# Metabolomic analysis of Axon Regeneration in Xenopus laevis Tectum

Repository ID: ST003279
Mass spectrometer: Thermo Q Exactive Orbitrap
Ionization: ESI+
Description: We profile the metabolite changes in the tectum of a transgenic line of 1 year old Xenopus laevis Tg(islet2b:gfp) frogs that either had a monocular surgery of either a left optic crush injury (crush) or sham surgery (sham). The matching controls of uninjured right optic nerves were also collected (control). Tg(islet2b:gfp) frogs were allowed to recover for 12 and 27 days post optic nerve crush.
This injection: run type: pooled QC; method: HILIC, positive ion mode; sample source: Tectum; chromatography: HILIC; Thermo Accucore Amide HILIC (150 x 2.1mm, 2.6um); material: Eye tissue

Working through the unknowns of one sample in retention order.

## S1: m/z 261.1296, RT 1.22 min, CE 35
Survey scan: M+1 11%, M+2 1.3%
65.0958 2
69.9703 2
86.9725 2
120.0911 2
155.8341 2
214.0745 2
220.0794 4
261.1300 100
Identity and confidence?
Tentative composition C10H22NaO6+. Another ion of the same compound would help confirm this.

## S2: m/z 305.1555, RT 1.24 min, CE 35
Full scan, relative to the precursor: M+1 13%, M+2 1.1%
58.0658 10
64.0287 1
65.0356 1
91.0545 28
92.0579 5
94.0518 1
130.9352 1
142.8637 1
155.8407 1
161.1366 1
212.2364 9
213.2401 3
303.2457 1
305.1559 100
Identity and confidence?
[M+Na]+ of C12H26O7, probably Hexaethylene glycol, OCCOCCOCCOCCOCCOCCO. Another ion of the same compound would help confirm this.

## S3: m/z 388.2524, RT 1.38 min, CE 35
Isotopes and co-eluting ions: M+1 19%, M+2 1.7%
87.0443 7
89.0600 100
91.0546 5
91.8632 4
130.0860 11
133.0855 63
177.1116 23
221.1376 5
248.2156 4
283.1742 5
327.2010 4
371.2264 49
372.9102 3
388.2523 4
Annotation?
Mass differences fit NH3 to 371.2264. Assigned ions: 371.2264 C16H35O9+, 133.0855 C6H13O3+, 89.0600 C4H9O2+. [M+NH4]+ of C16H34O9; best candidate, uncertain: Octaethylene glycol, OCCOCCOCCOCCOCCOCCOCCOCCO. Class: Organooxygen compounds.
Chance of each structure for C16H34O9 [M+NH4]+: Octaethylene glycol, OCCOCCOCCOCCOCCOCCOCCOCCO, p=0.67; other, p=0.33

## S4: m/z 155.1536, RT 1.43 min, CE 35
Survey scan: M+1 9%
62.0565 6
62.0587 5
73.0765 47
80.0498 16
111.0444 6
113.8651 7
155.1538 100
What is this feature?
No confident formula. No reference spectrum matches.

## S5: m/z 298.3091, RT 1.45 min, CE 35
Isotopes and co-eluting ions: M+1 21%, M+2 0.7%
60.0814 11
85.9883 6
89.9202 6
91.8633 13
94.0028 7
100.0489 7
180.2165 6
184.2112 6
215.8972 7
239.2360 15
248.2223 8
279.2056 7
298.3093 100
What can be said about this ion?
Mass differences fit C3H9N to 239.2360. Peaks explained: 239.2360 C16H31O+, 60.0814 C3H10N+. Ion formula C19H40NO+; adduct and structure open.

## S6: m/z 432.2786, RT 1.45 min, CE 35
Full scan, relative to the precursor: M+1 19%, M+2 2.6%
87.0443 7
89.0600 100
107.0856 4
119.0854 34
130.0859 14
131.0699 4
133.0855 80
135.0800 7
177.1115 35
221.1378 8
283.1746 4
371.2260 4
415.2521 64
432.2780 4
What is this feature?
Peaks explained: 177.1115 C8H17O4+, 133.0855 C6H13O3+, 119.0854 C9H11+, 89.0600 C4H9O2+. [M+NH4]+ of C18H38O10, probably Nonaethylene glycol, OCCOCCOCCOCCOCCOCCOCCOCCOCCO.
Chance of each structure for C18H38O10 [M+NH4]+: Nonaethylene glycol, OCCOCCOCCOCCOCCOCCOCCOCCOCCO, p=0.74; other, p=0.26

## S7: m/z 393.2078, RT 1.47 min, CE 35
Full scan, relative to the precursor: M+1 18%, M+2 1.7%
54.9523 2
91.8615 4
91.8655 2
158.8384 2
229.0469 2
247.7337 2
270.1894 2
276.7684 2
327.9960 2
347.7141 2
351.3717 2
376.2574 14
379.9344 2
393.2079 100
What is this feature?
Ion formula C16H34NaO9+; adduct and structure open. Another ion of the same compound would help confirm this.

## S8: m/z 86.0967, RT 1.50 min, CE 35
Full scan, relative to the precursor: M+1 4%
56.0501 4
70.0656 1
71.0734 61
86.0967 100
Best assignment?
Tentative composition C5H12N+.
Chance of each structure: n,n,n-trimethylethenaminium, C=C[N+](C)(C)C as [M]+, p=0.17; diethyl(methanidylidene)azanium, [CH-]=[N+](CC)CC as [M+H]+, p=0.07; N-ethenyl-N-methylethanamine, C=CN(C)CC as [M+H]+, p=0.03; other, p=0.73

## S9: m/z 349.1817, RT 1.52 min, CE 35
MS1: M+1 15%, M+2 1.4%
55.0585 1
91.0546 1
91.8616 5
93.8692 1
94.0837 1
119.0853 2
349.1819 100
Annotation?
Ion formula C14H30NaO8+; adduct and structure open. Another ion of the same compound would help confirm this.

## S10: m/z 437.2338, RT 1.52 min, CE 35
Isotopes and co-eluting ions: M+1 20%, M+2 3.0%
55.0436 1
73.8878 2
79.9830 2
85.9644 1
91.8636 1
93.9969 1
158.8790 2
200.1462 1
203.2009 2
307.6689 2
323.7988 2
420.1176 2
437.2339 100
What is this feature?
Ion formula C18H38NaO10+; adduct and structure open. Another ion of the same compound would help confirm this.

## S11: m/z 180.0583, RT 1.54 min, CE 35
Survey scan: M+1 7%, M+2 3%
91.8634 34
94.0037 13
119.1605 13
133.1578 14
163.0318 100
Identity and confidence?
Mass differences fit NH3 to 163.0318. C8H10N3S+; most likely C8H9N3S as [M+H]+. No structure assigned.

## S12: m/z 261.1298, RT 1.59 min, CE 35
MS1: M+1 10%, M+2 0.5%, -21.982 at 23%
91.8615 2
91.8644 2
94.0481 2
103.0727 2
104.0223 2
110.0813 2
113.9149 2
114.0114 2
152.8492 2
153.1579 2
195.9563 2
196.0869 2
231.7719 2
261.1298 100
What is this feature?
Tentative composition C10H22NaO6+. Another ion of the same compound would help confirm this.

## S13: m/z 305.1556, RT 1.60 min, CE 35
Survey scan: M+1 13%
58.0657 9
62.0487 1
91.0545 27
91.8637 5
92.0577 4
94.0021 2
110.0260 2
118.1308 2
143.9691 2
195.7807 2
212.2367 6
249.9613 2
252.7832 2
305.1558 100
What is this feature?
[M+Na]+ of C12H26O7, probably Hexaethylene glycol, OCCOCCOCCOCCOCCOCCO. Class: Organooxygen compounds. Another ion of the same compound would help confirm this.

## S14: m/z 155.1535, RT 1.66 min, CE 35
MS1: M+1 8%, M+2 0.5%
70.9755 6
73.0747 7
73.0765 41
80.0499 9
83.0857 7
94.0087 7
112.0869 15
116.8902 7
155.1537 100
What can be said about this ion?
Tentative composition C9H19N2+. Class: Organonitrogen compounds. A better scan would help confirm this.

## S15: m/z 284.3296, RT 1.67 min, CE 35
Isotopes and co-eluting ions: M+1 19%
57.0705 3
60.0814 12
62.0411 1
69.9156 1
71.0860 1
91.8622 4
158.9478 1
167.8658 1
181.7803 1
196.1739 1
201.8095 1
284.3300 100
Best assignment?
Ion formula C19H42N+; adduct and structure open. A better scan would help confirm this.

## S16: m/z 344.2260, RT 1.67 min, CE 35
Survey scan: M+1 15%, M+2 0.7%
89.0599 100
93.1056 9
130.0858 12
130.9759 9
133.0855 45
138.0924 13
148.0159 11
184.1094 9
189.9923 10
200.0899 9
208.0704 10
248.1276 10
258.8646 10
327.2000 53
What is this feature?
Mass differences fit NH3 to 327.2000. [M+NH4]+ of C14H30O8, probably heptaethylene glycol, OCCOCCOCCOCCOCCOCCOCCO. A better scan would help confirm this.
Chance of each structure for C14H30O8 [M+NH4]+: heptaethylene glycol, OCCOCCOCCOCCOCCOCCOCCO, p=0.81; other, p=0.19

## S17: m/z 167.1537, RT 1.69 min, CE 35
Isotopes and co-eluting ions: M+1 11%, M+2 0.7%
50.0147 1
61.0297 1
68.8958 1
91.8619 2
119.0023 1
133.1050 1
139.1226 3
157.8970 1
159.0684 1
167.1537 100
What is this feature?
Mass differences fit C2H4 to 139.1226. Ion formula C10H19N2+; adduct and structure open. A better scan would help confirm this.

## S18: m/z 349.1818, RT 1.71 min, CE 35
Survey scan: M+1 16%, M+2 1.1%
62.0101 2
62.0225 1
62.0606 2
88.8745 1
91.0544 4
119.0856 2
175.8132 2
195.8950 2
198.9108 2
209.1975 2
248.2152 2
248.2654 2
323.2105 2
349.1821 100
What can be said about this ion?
Ion formula C14H30NaO8+; adduct and structure open. Another ion of the same compound would help confirm this.

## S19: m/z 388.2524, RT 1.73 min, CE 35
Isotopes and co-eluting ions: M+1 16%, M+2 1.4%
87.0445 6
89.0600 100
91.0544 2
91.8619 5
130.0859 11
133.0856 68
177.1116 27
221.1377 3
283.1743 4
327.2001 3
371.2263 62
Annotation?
Mass differences fit NH3 to 371.2263. Fragments: 371.2263 C16H35O9+, 133.0856 C6H13O3+, 89.0600 C4H9O2+. [M+NH4]+ of C16H34O9; best candidate, uncertain: Octaethylene glycol, OCCOCCOCCOCCOCCOCCOCCOCCO.
Chance of each structure for C16H34O9 [M+NH4]+: Octaethylene glycol, OCCOCCOCCOCCOCCOCCOCCOCCO, p=0.68; other, p=0.32

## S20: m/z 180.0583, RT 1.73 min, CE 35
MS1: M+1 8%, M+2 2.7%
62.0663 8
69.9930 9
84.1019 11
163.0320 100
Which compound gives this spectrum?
Mass differences fit NH3 to 163.0320. C8H10N3S+; most likely C8H9N3S as [M+H]+. No structure assigned.

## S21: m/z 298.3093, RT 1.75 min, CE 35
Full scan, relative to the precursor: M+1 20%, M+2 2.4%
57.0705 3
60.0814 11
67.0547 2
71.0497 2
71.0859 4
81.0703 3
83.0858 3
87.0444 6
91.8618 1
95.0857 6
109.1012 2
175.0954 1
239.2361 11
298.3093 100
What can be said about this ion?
Mass differences fit C3H9N to 239.2361. Assigned ions: 239.2361 C16H31O+, 95.0857 C7H11+, 83.0858 C6H11+, 81.0703 C6H9+, 71.0859 C5H11+, 60.0814 C3H10N+. C19H40NO+; most likely C19H40NO as [M]+. No structure assigned.
Chance of each structure for C19H40NO [M]+: CCCCCCCCCCCCC(=O)CCC[N+](C)(C)C (in silico), p=0.15; trimethyl(5-oxohexadecyl)azanium, CCCCCCCCCCCC(=O)CCCC[N+](C)(C)C, p=0.05; other, p=0.80

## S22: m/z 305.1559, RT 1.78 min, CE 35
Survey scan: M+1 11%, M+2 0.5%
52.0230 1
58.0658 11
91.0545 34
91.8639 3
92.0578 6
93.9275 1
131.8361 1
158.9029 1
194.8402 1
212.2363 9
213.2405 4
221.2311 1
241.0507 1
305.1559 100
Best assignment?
[M+Na]+ of C12H26O7, probably Hexaethylene glycol, OCCOCCOCCOCCOCCOCCO. Another ion of the same compound would help confirm this.

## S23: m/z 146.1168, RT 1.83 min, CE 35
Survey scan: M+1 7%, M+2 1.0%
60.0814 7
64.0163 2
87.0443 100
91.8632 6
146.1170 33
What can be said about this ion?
Mass differences fit C3H9N to 87.0443. Fragments: 87.0443 C4H7O2+, 60.0814 C3H10N+. [M]+ of C7H16NO2; best candidate, uncertain: Acetylcholine, CC(=O)OCC[N+](C)(C)C. Class: Organonitrogen compounds.
Chance of each structure for C7H16NO2 [M]+: Acetylcholine, CC(=O)OCC[N+](C)(C)C, p=0.52; Deoxycarnitine, C[N+](C)(C)CCCC(=O)O, p=0.05; other, p=0.43

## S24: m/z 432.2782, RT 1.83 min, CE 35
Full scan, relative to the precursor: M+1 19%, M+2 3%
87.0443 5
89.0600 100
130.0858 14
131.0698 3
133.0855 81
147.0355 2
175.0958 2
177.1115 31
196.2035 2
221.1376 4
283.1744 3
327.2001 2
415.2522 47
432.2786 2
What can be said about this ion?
Mass differences fit NH3 to 415.2522. Fragments: 133.0855 C6H13O3+, 89.0600 C4H9O2+. [M+NH4]+ of C18H38O10, probably Nonaethylene glycol, OCCOCCOCCOCCOCCOCCOCCOCCOCCO.
Chance of each structure for C18H38O10 [M+NH4]+: Nonaethylene glycol, OCCOCCOCCOCCOCCOCCOCCOCCOCCO, p=0.76; other, p=0.24

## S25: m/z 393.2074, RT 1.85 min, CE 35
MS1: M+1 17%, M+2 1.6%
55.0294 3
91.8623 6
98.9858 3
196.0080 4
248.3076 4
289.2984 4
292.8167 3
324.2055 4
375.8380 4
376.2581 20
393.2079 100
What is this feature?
Ion formula C16H34NaO9+; adduct and structure open. Another ion of the same compound would help confirm this.

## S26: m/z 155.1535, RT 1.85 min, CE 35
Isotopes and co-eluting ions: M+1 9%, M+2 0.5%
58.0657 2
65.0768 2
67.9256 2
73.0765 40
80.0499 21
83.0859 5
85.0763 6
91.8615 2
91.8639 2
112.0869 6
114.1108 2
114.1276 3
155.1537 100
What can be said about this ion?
Fragments with one fitting formula: 114.1276 C7H16N+, 85.0763 C4H9N2+, 83.0859 C6H11+. No confident formula. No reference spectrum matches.

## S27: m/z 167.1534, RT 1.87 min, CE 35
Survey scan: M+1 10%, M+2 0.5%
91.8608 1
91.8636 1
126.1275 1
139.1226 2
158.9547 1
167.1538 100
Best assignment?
Mass differences fit C2H4 to 139.1226. Ion formula C10H19N2+; adduct and structure open. A better scan would help confirm this.

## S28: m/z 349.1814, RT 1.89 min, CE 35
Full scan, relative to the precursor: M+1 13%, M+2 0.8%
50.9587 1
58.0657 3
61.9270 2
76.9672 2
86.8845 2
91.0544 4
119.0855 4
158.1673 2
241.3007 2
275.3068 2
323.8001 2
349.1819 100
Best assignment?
Ion formula C14H30NaO8+; adduct and structure open. Another ion of the same compound would help confirm this.

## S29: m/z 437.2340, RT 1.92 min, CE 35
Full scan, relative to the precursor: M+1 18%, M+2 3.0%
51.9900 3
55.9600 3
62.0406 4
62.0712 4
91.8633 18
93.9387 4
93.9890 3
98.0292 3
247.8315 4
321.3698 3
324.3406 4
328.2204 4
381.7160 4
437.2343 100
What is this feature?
Ion formula C18H38NaO10+; adduct and structure open. Another ion of the same compound would help confirm this.
